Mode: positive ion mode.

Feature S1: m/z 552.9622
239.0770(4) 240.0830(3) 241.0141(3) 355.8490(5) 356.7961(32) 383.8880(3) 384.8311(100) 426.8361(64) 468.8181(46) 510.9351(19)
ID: Likely inorganic or metal-containing ion. (p = 0.65). Eluted at 43.3 min.

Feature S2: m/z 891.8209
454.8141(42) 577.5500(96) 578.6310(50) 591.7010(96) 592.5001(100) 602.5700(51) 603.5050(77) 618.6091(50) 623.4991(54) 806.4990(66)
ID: Best ion formula, uncertain: C56H108NO6+. The selected precursor is its M+1 isotope peak. Eluted at 43.3 min.

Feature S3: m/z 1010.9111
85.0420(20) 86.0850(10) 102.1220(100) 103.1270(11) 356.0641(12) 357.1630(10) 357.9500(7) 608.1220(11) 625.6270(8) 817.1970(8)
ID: Best ion formula, uncertain: C65H120NO6+. Some main peaks are unassigned, so the spectrum may be mixed. Eluted at 43.3 min.

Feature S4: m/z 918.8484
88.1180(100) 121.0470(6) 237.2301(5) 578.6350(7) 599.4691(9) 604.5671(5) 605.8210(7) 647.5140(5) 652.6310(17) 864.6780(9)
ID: Best ion formula, uncertain: C58H112NO6+. Some main peaks are unassigned, so the spectrum may be mixed. Eluted at 43.3 min.

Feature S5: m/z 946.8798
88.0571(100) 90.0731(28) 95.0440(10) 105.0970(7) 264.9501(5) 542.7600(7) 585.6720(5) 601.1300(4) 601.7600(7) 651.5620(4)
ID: Best ion formula, uncertain: C60H116NO6+. Some main peaks are unassigned, so the spectrum may be mixed. Eluted at 43.3 min.

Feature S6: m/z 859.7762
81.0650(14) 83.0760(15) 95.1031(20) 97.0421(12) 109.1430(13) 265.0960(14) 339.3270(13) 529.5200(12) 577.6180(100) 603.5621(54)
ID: Ion formula C55H103O6+; adduct and structure open. This scan alone may not settle the call. Eluted at 43.3 min.

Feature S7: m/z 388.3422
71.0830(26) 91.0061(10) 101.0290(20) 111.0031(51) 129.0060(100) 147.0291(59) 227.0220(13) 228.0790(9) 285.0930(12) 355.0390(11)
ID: Best ion formula, uncertain: C22H46NO4+. Some main peaks are unassigned, so the spectrum may be mixed. Eluted at 43.3 min.

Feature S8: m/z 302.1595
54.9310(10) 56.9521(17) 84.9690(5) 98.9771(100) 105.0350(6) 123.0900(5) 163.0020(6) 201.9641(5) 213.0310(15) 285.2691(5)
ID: Ion formula C14H24NO6+; adduct and structure open. This scan alone may not settle the call. Some main peaks are unassigned, so the spectrum may be mixed. Eluted at 43.3 min.

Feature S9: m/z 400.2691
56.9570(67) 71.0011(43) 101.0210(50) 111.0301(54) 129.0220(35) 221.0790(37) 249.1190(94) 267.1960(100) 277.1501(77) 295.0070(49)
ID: Best ion formula, uncertain: C21H38NO6+. Eluted at 43.3 min.

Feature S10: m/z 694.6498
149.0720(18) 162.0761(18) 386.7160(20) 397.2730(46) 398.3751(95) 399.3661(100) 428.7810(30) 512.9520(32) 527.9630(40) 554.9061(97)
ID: Best ion formula, uncertain: C47H84NO2+. Some main peaks are unassigned, so the spectrum may be mixed. Eluted at 43.3 min.

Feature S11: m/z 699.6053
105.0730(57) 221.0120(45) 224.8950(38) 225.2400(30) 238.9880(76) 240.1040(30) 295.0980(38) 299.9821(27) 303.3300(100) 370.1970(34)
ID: Best ion formula, uncertain: C47H80NaO2+. This ion alone may not settle the call. Some main peaks are unassigned, so the spectrum may be mixed. Eluted at 43.3 min.

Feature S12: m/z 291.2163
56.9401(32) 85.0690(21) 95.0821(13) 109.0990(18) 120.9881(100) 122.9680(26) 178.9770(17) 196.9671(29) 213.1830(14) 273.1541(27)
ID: No confident match or formula. Eluted at 43.3 min.

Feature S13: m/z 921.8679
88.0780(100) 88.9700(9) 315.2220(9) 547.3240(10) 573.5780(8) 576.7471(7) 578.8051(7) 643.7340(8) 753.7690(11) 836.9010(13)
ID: Best ion formula, uncertain: C58H114NO6+. The selected precursor is its M+1 isotope peak. Eluted at 43.3 min.

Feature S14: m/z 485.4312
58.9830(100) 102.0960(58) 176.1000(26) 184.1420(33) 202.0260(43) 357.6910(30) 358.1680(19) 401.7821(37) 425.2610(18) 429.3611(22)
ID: Unassigned. Eluted at 43.4 min.

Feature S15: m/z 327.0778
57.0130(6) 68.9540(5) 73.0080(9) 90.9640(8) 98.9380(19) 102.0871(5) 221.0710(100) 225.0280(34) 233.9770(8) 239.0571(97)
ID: Ranked ion formulas (unconfirmed): C17H12FN2O4+, score 0.16. Eluted at 43.4 min.

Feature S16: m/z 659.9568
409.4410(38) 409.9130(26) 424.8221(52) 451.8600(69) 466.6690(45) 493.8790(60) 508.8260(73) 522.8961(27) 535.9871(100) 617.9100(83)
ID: Likely inorganic or metal-containing ion. (p = 0.65). Eluted at 43.4 min.

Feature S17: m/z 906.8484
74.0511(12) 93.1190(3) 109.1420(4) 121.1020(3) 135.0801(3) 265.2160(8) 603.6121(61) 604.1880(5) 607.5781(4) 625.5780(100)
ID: Ion formula C57H112NO6+; adduct and structure open. Eluted at 43.4 min.

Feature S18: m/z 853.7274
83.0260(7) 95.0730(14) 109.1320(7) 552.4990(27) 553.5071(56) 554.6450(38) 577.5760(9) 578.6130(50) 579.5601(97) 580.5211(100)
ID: Best ion formula, uncertain: C53H98NaO6+. This ion alone may not settle the call. Eluted at 43.4 min.

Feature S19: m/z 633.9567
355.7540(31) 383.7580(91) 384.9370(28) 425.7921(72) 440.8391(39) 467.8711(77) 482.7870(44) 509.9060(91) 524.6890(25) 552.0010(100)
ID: Likely inorganic or metal-containing ion. (p = 0.65). Eluted at 43.4 min.

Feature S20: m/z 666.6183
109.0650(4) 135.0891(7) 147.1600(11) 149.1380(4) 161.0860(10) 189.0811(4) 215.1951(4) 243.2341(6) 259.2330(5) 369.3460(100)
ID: Ion formula C45H80NO2+; adduct and structure open. Some main peaks are unassigned, so the spectrum may be mixed. Eluted at 43.4 min.

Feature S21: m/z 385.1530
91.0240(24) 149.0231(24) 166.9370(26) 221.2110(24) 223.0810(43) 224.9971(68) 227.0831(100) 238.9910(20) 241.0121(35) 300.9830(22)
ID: No annotation. Eluted at 43.4 min.

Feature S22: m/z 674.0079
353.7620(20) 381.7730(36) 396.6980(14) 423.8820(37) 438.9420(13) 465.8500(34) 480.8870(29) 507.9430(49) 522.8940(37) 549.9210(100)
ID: Likely inorganic or metal-containing ion. (p = 0.65). Eluted at 43.4 min.

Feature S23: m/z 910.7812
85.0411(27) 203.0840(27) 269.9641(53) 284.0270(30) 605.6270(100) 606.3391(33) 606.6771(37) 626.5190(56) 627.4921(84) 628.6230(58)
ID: Best ion formula, uncertain: C56H105NNaO6+. This ion alone may not settle the call. Eluted at 43.4 min.

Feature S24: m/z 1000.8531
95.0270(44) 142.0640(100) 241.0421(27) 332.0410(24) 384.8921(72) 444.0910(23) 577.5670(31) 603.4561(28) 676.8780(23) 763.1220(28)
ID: Best ion formula, uncertain: C60H115NNaO8+. This ion alone may not settle the call. Eluted at 43.4 min.

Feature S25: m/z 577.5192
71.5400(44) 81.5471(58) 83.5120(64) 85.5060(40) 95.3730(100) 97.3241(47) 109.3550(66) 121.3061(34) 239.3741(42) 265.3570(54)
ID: Ion formula C37H69O4+; adduct and structure open. This scan alone may not settle the call. Some main peaks are unassigned, so the spectrum may be mixed. Eluted at 43.4 min.

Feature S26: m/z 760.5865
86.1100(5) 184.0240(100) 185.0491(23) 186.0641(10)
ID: Probably PC 34:1, C42H82NO8P, as [M+H]+. This scan alone may not settle the call. (p = 0.85). Eluted at 43.4 min.
Fragment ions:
  m/z 184.0240 C7H6NO5+

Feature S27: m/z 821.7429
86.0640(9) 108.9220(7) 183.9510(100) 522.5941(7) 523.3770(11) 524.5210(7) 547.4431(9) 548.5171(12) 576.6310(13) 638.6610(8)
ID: Best ion formula, uncertain: C51H98NO6+. The selected precursor is its M+1 isotope peak. Eluted at 43.4 min.

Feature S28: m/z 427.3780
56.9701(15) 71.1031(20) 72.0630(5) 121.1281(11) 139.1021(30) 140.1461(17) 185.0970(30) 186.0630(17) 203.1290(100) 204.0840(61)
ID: Ion formula C26H51O4+; adduct and structure open. This scan alone may not settle the call. Some main peaks are unassigned, so the spectrum may be mixed. Eluted at 43.4 min.

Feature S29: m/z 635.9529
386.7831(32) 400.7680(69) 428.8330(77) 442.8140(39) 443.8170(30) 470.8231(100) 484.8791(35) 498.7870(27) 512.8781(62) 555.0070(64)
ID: Likely inorganic or metal-containing ion. (p = 0.65). Eluted at 43.4 min.

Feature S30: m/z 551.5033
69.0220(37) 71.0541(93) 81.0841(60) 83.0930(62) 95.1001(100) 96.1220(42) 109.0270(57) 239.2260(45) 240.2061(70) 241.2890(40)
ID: Ion formula C35H67O4+; adduct and structure open. This scan alone may not settle the call. Some main peaks are unassigned, so the spectrum may be mixed. Eluted at 43.4 min.

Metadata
Organism: Homo sapiens
Acquired on: Orbitrap Eclipse
Run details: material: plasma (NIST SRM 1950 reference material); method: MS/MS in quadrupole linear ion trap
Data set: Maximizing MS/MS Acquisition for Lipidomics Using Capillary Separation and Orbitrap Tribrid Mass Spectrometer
